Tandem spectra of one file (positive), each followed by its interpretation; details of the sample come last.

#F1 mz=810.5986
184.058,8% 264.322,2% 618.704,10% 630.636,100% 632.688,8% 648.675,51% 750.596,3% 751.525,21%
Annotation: Mass differences fit C3H9N to 751.525. Best ion formula, uncertain: C46H85NO8P+. A better scan would help confirm this. RT 3305 s.

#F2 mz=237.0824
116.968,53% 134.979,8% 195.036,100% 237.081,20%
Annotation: Probably not a sample metabolite as such: calcium adduct ion, CaC8H21O3S+. RT 3307 s.

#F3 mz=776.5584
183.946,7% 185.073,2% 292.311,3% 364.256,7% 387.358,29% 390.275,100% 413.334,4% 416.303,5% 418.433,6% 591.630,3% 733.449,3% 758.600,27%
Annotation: Best ion formula, uncertain: C45H79NO7P+. RT 3323 s.

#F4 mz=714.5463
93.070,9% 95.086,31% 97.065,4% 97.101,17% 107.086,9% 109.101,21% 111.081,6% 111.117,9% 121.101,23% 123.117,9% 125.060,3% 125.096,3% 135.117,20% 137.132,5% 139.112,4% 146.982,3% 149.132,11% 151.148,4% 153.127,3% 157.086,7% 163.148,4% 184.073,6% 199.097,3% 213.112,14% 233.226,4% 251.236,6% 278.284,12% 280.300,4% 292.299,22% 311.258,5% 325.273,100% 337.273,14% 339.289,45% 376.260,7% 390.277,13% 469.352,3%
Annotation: Assigned ions: 339.289 C21H39O3+, 325.273 C20H37O3+, 95.086 C7H11+. Likely formula C40H76NO7P ([M+H]+, ion C40H77NO7P+). Class: Glycerophospholipids. RT 3324 s.

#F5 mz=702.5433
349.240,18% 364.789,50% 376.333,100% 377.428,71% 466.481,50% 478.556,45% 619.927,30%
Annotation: Likely the lipid PE 34:0 (C39H78NO8P, [M+H-H2O]+). RT 3359 s.

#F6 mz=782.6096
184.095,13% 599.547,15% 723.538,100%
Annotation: Mass differences fit C3H9N to 723.538. Best ion formula, uncertain: C45H85NO7P+. A better scan would help confirm this. RT 3366 s.

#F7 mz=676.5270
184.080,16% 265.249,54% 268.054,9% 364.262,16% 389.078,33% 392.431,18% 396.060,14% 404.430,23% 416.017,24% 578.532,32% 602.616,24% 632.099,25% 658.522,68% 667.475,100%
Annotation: The ion is C37H75NO7P+. A better scan would help confirm this. RT 3371 s.

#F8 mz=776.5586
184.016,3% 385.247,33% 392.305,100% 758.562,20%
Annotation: Tentatively the lipid PE 40:5 (C45H80NO8P, [M+H-H2O]+). RT 3383 s.

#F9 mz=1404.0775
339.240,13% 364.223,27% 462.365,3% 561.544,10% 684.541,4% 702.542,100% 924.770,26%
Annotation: Best ion formula, uncertain: C78H153N2O14P2+. This ion alone may not settle the call. Much of the strong signal is not assigned to this ion. RT 3386 s.

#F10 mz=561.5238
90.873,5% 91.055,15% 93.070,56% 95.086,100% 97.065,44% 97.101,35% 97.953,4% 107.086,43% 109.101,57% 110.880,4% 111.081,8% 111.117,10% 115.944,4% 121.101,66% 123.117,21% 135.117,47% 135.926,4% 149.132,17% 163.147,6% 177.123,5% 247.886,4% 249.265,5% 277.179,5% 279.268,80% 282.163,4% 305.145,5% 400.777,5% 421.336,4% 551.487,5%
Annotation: Main product ions: 279.268 C19H35O+, 121.101 C9H13+, 95.086 C7H11+. Likely formula C37H68O3 ([M+H]+, ion C37H69O3+). RT 3387 s.

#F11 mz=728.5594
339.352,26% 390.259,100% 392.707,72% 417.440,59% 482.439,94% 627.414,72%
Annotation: Best ion formula, uncertain: C41H79NO7P+. A better scan would help confirm this. RT 3396 s.

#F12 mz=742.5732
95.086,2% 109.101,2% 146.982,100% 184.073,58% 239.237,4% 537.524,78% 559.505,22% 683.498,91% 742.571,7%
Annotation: Mass differences fit C3H9N to 683.498. Fragments: 683.498 C37H73NaO7P+, 559.505 C35H68NaO3+, 537.524 C35H69O3+, 146.982 C2H5NaO4P+. Best ion formula, uncertain: C40H82NNaO7P+. Class: Glycerophospholipids. RT 3398 s.

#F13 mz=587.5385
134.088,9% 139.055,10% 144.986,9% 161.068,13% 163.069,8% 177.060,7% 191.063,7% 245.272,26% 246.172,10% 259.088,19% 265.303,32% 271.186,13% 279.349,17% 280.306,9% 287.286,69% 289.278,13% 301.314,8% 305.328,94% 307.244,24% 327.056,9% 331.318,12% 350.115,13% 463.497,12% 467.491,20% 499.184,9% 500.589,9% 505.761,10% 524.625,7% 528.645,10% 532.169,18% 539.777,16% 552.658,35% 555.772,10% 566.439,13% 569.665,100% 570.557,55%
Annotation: Best ion formula, uncertain: C39H71O3+. A better scan would help confirm this. Much of the strong signal is not assigned to this ion. RT 3409 s.

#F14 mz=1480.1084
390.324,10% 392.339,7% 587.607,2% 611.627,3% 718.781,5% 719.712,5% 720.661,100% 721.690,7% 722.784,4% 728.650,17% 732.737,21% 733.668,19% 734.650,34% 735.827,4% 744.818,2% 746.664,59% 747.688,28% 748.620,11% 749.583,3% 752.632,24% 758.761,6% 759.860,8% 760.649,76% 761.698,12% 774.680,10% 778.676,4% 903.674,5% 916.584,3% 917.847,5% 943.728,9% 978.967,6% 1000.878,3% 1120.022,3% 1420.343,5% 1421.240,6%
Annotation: Best ion formula, uncertain: C84H157N2O14P2+. This ion alone may not settle the call. Much of the strong signal is not assigned to this ion. RT 3410 s.

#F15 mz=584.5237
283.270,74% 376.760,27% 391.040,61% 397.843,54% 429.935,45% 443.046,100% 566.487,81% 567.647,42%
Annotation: Best ion formula, uncertain: C35H70NO5+. A better scan would help confirm this. RT 3420 s.

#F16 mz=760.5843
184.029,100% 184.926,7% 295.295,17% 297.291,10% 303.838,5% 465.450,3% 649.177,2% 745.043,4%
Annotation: Best ion formula, uncertain: C42H83NO8P+. RT 3427 s.

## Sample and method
Species: Homo sapiens
Mass spectrometer: LTQ Orbitrap Velos
Sample: material: cultured lung cells, lipid extract; time: 0 h; extract: MPLEx chloroform/methanol, organic phase (lipids); method: lipidomics LC-MS/MS, positive mode, C18 column, LTQ Orbitrap Velos; treatment: pandemic H1N1 influenza virus (Cal04); strain: Calu-3
Project: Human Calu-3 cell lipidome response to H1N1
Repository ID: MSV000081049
